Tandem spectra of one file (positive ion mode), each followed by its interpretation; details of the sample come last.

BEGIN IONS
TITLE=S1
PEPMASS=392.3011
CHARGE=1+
97.1013 12 C7H13+
107.0856 6 C8H11+
111.0441 19 C6H7O2+
112.0474 8
115.0754 7 C6H11O2+
115.1118 12 C7H15O+
125.0961 21 C8H13O+
129.0547 8 C6H9O3+
135.0804 5 C9H11O+
143.0703 11 C7H11O3+
144.0737 4
153.0910 6 C9H13O2+
161.0809 9 C7H13O4+
162.0843 4
173.1537 13 C10H21O2+
203.1277 16 C10H19O4+
213.1486 4
243.1592 100
END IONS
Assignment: C20H42NO6+; most likely C20H38O6 as [M+NH4]+. No structure assigned. Class: Fatty Acyls. tR 10.8 min.

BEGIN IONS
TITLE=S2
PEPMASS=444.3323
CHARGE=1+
87.0442 3
89.0598 73
91.0543 3
93.0699 9 C7H9+
119.0491 3
121.0648 72 C8H9O+
133.0859 54
147.0804 12 C10H11O+
149.0962 3
165.0911 47 C10H13O2+
177.1124 9
209.1172 19 C12H17O3+
227.1277 5 C12H19O4+
233.1901 19 C16H25O+ from *CCOc1ccc(C(C)(C)CC(C)(C)C)cc1
271.1539 4
277.2163 19
315.1803 100 C16H27O6+ from *c1ccc(OCCOCCOCCOCCOCCO)cc1
427.3055 27 C24H43O6+ (NH3 lost)
END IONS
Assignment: Likely CC(C)(C)CC(C)(C)c1ccc(OCCOCCOCCOCCOCCO)cc1 (C24H42O6, [M+NH4]+). Class: Benzene and substituted derivatives. tR 10.4 min.
Ranked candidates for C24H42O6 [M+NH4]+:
  CC(C)(C)CC(C)(C)c1ccc(OCCOCCOCCOCCOCCO)cc1, p=0.76
  other, p=0.24

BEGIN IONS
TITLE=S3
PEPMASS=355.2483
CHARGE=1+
81.0700 19 C6H9+
85.1014 30 C6H13+
95.0857 24 C7H11+
103.0391 52 C4H7O3+
105.0700 79 C8H9+
106.0733 43
109.1013 22 C8H13+
111.1170 18 C8H15+
121.0496 25 C4H9O4+
139.0755 68 C8H11O2+
177.1122 18
181.1224 30 C11H17O2+
195.1382 19 C12H19O2+
263.2009 71 C17H27O2+ (C3H8O3 lost)
265.2176 18
291.1956 100 C18H27O3+ (C2H8O2 lost)
323.2242 37
324.3261 74
END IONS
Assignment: Best ion formula, uncertain: C20H35O5+. tR 10.8 min.

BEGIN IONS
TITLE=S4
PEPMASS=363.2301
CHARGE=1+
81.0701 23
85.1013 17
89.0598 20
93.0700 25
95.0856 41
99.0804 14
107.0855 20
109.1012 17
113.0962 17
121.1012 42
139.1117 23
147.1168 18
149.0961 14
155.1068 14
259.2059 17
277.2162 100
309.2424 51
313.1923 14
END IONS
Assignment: By mass alone: 155.1068 C9H15O2+, 149.0961 C10H13O+, 147.1168 C11H15+, 139.1117 C9H15O+, 121.1012 C9H13+, 113.0962 C7H13O+, 109.1012 C8H13+, 107.0855 C8H11+, 99.0804 C6H11O+, 95.0856 C7H11+, 93.0700 C7H9+, 89.0598 C4H9O2+, 85.1013 C6H13+, 81.0701 C6H9+. Possible markers: 89.0598 (polyethylene glycol unit). tR 10.7 min.

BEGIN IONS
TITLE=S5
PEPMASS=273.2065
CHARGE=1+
81.0701 37 C6H9+
83.0857 33 C6H11+
93.0699 14 C7H9+
95.0856 31 C7H11+
97.0649 13 C6H9O+
97.1012 29 C7H13+
107.0856 33 C8H11+
109.1012 12 C8H13+
111.0805 11 C7H11O+
121.1012 23 C9H13+
131.0855 12 C10H11+
149.1325 9 C11H17+
163.1482 94 C12H19+
173.1325 46 C13H17+
181.1587 56 C12H21O+ (C3H8O3 lost)
191.1429 12 C13H19O+ (C2H10O3 lost)
213.1848 12 C13H25O2+ (C2H4O2 lost)
259.1905 100 C14H27O4+ (CH2 lost)
END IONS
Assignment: C15H29O4+; most likely C15H28O4 as [M+H]+. No structure assigned. Class: Fatty Acyls. tR 10.7 min.
Ranked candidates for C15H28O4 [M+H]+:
  Dimethyl brassylate, COC(=O)CCCCCCCCCCCC(=O)OC, p=0.15
  other, p=0.85

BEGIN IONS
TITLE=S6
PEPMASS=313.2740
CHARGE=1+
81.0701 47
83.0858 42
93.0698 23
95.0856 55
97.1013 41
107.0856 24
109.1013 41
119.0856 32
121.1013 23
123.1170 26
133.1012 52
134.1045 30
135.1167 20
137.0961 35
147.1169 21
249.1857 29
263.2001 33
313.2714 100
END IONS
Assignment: Formula candidates: C19H37O3+ (81% of fragment height). Under C19H37O3+: assigned ions: 147.1169 C11H15+, 137.0961 C9H13O+, 135.1167 C10H15+, 133.1012 C10H13+, 123.1170 C9H15+, 121.1013 C9H13+, 119.0856 C9H11+, 109.1013 C8H13+, 107.0856 C8H11+, 97.1013 C7H13+, 95.0856 C7H11+, 93.0698 C7H9+, 83.0858 C6H11+, 81.0701 C6H9+. tR 10.7 min.

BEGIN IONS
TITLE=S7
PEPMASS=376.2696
81.0701 56 C6H9+
83.0857 45 C6H11+
95.0856 39 C7H11+
97.1013 33 C7H13+
105.0700 57 C8H9+
107.0856 29 C8H11+
109.1012 53 C8H13+
111.0805 53 C7H11O+
119.0856 30 C9H11+
125.0961 47 C8H13O+
143.0702 42 C7H11O3+
145.1012 43 C11H13+
177.0910 31 C11H13O2+
189.1121 100 C9H17O4+
203.1275 86 C10H19O4+
243.1381 81
257.1537 33
299.2005 97
END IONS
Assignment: C19H38NO6+; most likely C19H34O6 as [M+NH4]+. No structure assigned. A better scan would help confirm this. tR 10.6 min.

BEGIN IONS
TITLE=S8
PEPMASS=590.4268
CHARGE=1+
85.1014 17 C6H13+
87.0442 16 C4H7O2+
89.0599 100
91.0543 7 C7H7+
93.0700 8 C7H9+
121.0650 28 C8H9O+
133.0860 71
135.0805 9 C9H11O+
147.0805 13 C10H11O+
149.0962 16 C10H13O+
163.1118 11 C11H15O+
165.0910 19 C10H13O2+
177.1124 19
209.1167 7 C12H17O3+
247.2059 23 C17H27O+
291.2321 41 C19H31O2+
447.2605 8
573.4009 14 C31H57O9+ (NH3 lost)
END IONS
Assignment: Tentatively CCCCCCCCCc1ccc(OCCOCCOCCOCCOCCOCCOCCOCCO)cc1 or a related isomer (C31H56O9, [M+NH4]+). Class: Phenol ethers. tR 10.7 min.
Ranked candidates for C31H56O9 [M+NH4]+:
  CCCCCCCCCc1ccc(OCCOCCOCCOCCOCCOCCOCCOCCO)cc1, p=0.30
  CCCCCCC(C)(C)c1ccc(OCCOCCOCCOCCOCCOCCOCCOCCO)cc1, p=0.20
  other, p=0.50

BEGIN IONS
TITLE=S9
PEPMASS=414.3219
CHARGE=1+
85.1013 23 C6H13+
89.0598 47
93.0699 9 C7H9+
95.0855 4 C7H11+
121.0648 62 C8H9O+
133.0859 25
147.0806 6 C10H11O+
165.0911 43 C10H13O2+
177.1124 8
183.1020 4 C10H15O3+
209.1173 12 C12H17O3+
226.1801 8 C13H24NO2+
247.2057 7
271.1541 100 C14H23O5+
291.2320 6
396.3627 4
397.2951 9 C23H41O5+ (NH3 lost)
414.3179 10 C23H44NO5+ (precursor)
END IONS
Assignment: C23H44NO5+; most likely C23H40O5 as [M+NH4]+. No structure assigned. tR 10.7 min.
Ranked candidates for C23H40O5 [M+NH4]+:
  CCCCCCC(C)(C)c1ccc(OCCOCCOCCOCCO)cc1, p=0.30
  other, p=0.70

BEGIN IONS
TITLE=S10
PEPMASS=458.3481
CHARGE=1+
85.1013 26 C6H13+
87.0442 4 C4H7O2+
89.0598 88
91.0542 4
93.0700 10 C7H9+
121.0648 79 C8H9O+
133.0860 66
147.0804 10 C10H11O+
149.0963 4 C10H13O+
165.0911 56 C10H13O2+
177.1125 11
209.1173 25 C12H17O3+
227.1276 6 C12H19O4+
247.2057 21 C17H27O+
271.1542 4 C14H23O5+
291.2319 23
315.1804 100 C16H27O6+
441.3213 25 C25H45O6+ (NH3 lost)
END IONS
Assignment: Tentatively CCCCCCCCCc1ccc(OCCOCCOCCOCCOCCO)cc1 or a related isomer (C25H44O6, [M+NH4]+). Class: Benzene and substituted derivatives. tR 10.7 min.
Ranked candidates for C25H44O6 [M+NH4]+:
  CCCCCCC(C)(C)c1ccc(OCCOCCOCCOCCOCCO)cc1, p=0.28
  CCCCCCCCCc1ccc(OCCOCCOCCOCCOCCO)cc1, p=0.14
  other, p=0.58

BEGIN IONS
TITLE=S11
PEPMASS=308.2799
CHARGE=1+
85.1014 23 C6H13+
89.0598 100
107.0703 6 C4H11O3+
133.0860 24
151.0966 79 C6H15O4+
291.2532 15 C16H35O4+ (NH3 lost)
END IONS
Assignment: Tentatively 2-[2-(2-decoxyethoxy)ethoxy]ethanol, CCCCCCCCCCOCCOCCOCCO or a related isomer (C16H34O4, [M+NH4]+). Class: Organooxygen compounds. tR 10.4 min.
Ranked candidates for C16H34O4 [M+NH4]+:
  2-[2-(2-decoxyethoxy)ethoxy]ethanol, CCCCCCCCCCOCCOCCOCCO, p=0.56
  2-[2-[2-(8-methylnonoxy)ethoxy]ethoxy]ethanol, CC(C)CCCCCCCOCCOCCOCCO, p=0.11
  other, p=0.33

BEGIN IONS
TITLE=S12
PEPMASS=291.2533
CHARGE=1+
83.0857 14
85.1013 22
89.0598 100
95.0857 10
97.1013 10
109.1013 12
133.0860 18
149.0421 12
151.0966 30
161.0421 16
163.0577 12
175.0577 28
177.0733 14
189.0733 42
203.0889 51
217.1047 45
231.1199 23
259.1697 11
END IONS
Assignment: Tentatively 2-[2-(2-decoxyethoxy)ethoxy]ethanol, CCCCCCCCCCOCCOCCOCCO or a related isomer (C16H34O4, [M+H]+). tR 10.4 min.

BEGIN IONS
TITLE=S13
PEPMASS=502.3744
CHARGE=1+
85.1013 24 C6H13+
87.0442 8 C4H7O2+
89.0598 100
93.0700 9 C7H9+
107.0856 16 C8H11+
121.0648 54 C8H9O+
131.0856 18 C10H11+
133.0859 67
147.0805 13 C10H11O+
149.0962 32 C10H13O+
165.0911 43 C10H13O2+
167.1068 20 C10H15O2+
177.1123 20
209.1172 15 C12H17O3+
247.2058 25 C17H27O+
291.2319 43
359.2065 48 C18H31O7+
485.3478 27 C27H49O7+ (NH3 lost)
END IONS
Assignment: Tentatively CCCCCCCCCc1ccc(OCCOCCOCCOCCOCCOCCO)cc1 or a related isomer (C27H48O7, [M+NH4]+). Class: Benzene and substituted derivatives. tR 10.7 min.
Ranked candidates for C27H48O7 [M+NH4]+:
  CCCCCCC(C)(C)c1ccc(OCCOCCOCCOCCOCCOCCO)cc1, p=0.21
  CCCCCCCCCc1ccc(OCCOCCOCCOCCOCCOCCO)cc1, p=0.14
  other, p=0.65

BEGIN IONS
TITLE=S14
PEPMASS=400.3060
83.0857 10 C6H11+
89.0598 38
93.0700 8 C7H9+
98.9842 7
101.0962 11 C6H13O+
121.0648 47 C8H9O+
133.0859 20
143.0104 6
165.0911 36 C10H13O2+
177.1125 6
199.0730 29
200.0764 15
209.1169 10 C12H17O3+
233.1902 6
271.1541 100 C14H23O5+
300.1656 12
382.3467 11
383.2794 9 C22H39O5+ (NH3 lost)
END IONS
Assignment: Tentatively Triton X-45(n=4), CC(C)(C)CC(C)(C)c1ccc(OCCOCCOCCOCCO)cc1 or a related isomer (C22H38O5, [M+NH4]+). tR 10.5 min.
Ranked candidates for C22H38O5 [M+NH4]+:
  Triton X-45(n=4), CC(C)(C)CC(C)(C)c1ccc(OCCOCCOCCOCCO)cc1, p=0.35
  other, p=0.65

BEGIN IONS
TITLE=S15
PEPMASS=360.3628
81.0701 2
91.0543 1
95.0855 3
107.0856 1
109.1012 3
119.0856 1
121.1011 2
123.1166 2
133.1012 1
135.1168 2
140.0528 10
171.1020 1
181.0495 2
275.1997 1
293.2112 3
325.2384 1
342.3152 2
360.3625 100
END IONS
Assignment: Best ion formula, uncertain: C25H46N+. The call may need more than this one scan. tR 10.3 min.

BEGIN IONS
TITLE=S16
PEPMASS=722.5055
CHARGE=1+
85.1013 19 C6H13+
87.0442 23 C4H7O2+
89.0598 100 C4H9O2+
121.0649 15 C8H9O+
131.0702 9 C6H11O3+
133.0860 71 C6H13O3+
135.0807 6 C9H11O+
147.0805 10 C10H11O+
149.0960 8 C10H13O+
163.1118 6 C11H15O+
165.0913 9 C10H13O2+
175.0969 6 C8H15O4+
177.1125 20 C8H17O4+
247.2058 24 C17H27O+
273.2211 5 C19H29O+
291.2320 33 C19H31O2+
335.2594 6
705.4748 5
END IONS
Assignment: Tentatively CCCCCCCCCc1ccc(OCCOCCOCCOCCOCCOCCOCCOCCOCCOCCOCCO)cc1 or a related isomer (C37H68O12, [M+NH4]+). Class: Phenol ethers. tR 10.6 min.
Ranked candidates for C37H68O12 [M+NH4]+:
  CCCCCCCCCc1ccc(OCCOCCOCCOCCOCCOCCOCCOCCOCCOCCOCCO)cc1, p=0.37
  CCCCCCC(C)(C)c1ccc(OCCOCCOCCOCCOCCOCCOCCOCCOCCOCCOCCO)cc1, p=0.11
  CCC(C)CCC(CC)c1ccc(OCCOCCOCCOCCOCCOCCOCCOCCOCCOCCOCCO)cc1, p=0.06
  other, p=0.46

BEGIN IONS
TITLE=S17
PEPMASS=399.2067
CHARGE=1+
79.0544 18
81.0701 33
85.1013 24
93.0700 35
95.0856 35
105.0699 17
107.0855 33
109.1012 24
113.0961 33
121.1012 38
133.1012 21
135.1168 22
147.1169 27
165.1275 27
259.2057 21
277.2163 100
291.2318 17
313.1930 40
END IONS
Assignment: By mass alone: 165.1275 C11H17O+, 147.1169 C11H15+, 135.1168 C10H15+, 133.1012 C10H13+, 121.1012 C9H13+, 113.0961 C7H13O+, 109.1012 C8H13+, 107.0855 C8H11+, 105.0699 C8H9+, 95.0856 C7H11+, 93.0700 C7H9+, 85.1013 C6H13+, 81.0701 C6H9+, 79.0544 C6H7+. Formula candidates: C22H33NaO3P+ (100% of fragment height). tR 10.5 min.

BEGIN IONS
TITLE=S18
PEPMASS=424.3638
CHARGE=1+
81.0701 3
83.0857 4 C6H11+
85.1013 37 C6H13+
89.0598 100
95.0856 3
97.1013 8 C7H13+
99.1169 5 C7H15+
107.0856 3
109.1011 3
111.1168 6 C8H15+
117.0547 5 C5H9O3+
133.0860 71
151.0967 5 C6H15O4+
177.1122 13
195.1227 5 C8H19O5+
239.1490 43 C10H23O6+
406.3470 8
407.3369 39 C22H47O6+ (NH3 lost)
END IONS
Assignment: Likely Laureth-5, CCCCCCCCCCCCOCCOCCOCCOCCOCCO or a close isomer (C22H46O6, [M+NH4]+). Class: Organooxygen compounds. tR 10.7 min.
Ranked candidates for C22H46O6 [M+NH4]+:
  Laureth-5, CCCCCCCCCCCCOCCOCCOCCOCCOCCO, p=0.81
  other, p=0.19

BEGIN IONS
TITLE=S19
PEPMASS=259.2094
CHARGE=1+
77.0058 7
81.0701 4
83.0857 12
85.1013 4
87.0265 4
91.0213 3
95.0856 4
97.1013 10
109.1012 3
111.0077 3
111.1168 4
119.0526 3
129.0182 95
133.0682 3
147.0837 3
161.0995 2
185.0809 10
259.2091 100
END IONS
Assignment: Composition C15H31OS+; not identified further. A better scan would help confirm this. tR 10.6 min.

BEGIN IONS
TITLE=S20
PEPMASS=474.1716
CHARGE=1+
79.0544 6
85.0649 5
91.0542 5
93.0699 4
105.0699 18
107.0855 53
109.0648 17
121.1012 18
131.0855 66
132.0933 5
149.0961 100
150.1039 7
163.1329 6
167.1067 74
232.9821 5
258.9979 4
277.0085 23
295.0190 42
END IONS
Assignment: By mass alone: 167.1067 C10H15O2+, 163.1329 C8H19O3+, 149.0961 C10H13O+, 131.0855 C10H11+, 121.1012 C9H13+, 109.0648 C7H9O+, 107.0855 C8H11+, 105.0699 C8H9+, 91.0542 C7H7+, 79.0544 C6H7+. tR 10.5 min.

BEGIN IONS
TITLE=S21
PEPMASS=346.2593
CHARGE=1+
93.0699 5 C7H9+
111.0805 5 C7H11O+
121.0648 5 C8H9O+
139.0753 62 C8H11O2+
153.0910 4
167.0703 100 C9H11O3+
185.0808 10 C9H13O4+
199.0964 24
217.1071 3
297.2059 3
END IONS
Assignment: C18H36NO5+; most likely C18H32O5 as [M+NH4]+. No structure assigned. Class: Fatty Acyls. tR 10.6 min.

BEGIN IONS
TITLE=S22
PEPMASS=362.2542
81.0701 14 C6H9+
83.0857 21 C6H11+
95.0856 16 C7H11+
109.1012 13 C8H13+
111.0441 40 C6H7O2+
111.0805 37 C7H11O+
115.0754 27 C6H11O2+
125.0598 18 C7H9O2+
125.0961 12 C8H13O+
129.0546 14 C6H9O3+
129.0910 18 C7H13O2+
143.0703 100 C7H11O3+
143.1066 18 C8H15O2+
157.0861 16 C8H13O3+
161.0809 84 C7H13O4+
175.0966 22 C8H15O4+
189.1121 42 C9H17O4+
203.1275 16 C10H19O4+
END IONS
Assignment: C18H36NO6+; most likely C18H32O6 as [M+NH4]+. No structure assigned. tR 10.4 min.

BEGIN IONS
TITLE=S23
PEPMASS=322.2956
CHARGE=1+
83.0857 4
85.1014 50 C6H13+
89.0598 100
97.1013 3
99.1169 4 C7H15+
103.0755 3
107.0704 27 C4H11O3+
109.1013 2
133.0859 19
141.1639 3
151.0966 76 C6H15O4+
165.1122 13 C7H17O4+
199.2057 2
234.1577 3
243.2324 2
305.2692 13 C17H37O4+ (NH3 lost)
END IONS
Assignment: Tentatively 2-[2-(2-undecoxyethoxy)ethoxy]ethanol, CCCCCCCCCCCOCCOCCOCCO or a related isomer (C17H36O4, [M+NH4]+). Class: Organooxygen compounds. tR 10.7 min.
Ranked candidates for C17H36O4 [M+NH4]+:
  2-[2-(2-undecoxyethoxy)ethoxy]ethanol, CCCCCCCCCCCOCCOCCOCCO, p=0.68
  2-[2-[2-(9-methyldecoxy)ethoxy]ethoxy]ethanol, CC(C)CCCCCCCCOCCOCCOCCO, p=0.07
  other, p=0.25

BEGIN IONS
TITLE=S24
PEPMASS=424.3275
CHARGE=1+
83.0857 3
85.1013 22 C6H13+
87.0442 3
89.0598 38 C4H9O2+
99.1168 3
103.0754 6 C5H11O2+
117.0547 100 C5H9O3+
133.0859 19 C6H13O3+
141.1637 3
161.0810 8 C7H13O4+
177.1123 3
185.1896 2
229.2164 4
239.1487 6 C10H23O6+
267.1440 11 C11H23O7+
273.2434 2
406.3478 4
407.3394 5
END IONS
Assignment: Likely CCCCCCCCCCOCCOCCOCCOCCOCC(=O)OC or a close isomer (C21H42O7, [M+NH4]+). Class: Carboxylic acids and derivatives. tR 10.8 min.
Ranked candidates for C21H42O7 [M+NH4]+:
  CCCCCCCCCCOCCOCCOCCOCCOCC(=O)OC, p=0.73
  other, p=0.27

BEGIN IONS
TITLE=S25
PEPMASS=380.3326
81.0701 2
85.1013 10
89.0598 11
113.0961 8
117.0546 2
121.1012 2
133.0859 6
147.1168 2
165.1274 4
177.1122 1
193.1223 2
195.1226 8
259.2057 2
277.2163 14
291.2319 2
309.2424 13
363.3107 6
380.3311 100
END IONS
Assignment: By mass alone: 165.1274 C11H17O+, 147.1168 C11H15+, 133.0859 C6H13O3+, 121.1012 C9H13+, 117.0546 C5H9O3+, 113.0961 C7H13O+, 89.0598 C4H9O2+, 85.1013 C6H13+, 81.0701 C6H9+. Possible markers: 133.0859 (polyethylene glycol unit), 89.0598 (polyethylene glycol unit). tR 10.7 min.

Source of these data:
Source given for the study: environmental samples
Acquired on: Q Exactive
Preparation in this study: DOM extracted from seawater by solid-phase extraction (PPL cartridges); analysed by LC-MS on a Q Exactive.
Setting: coral reef
Method: Q Exactive LC-MS
Extract: solid-phase extraction (PPL)
Material: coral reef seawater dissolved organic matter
Title: DOM - Curacao Coral Reef
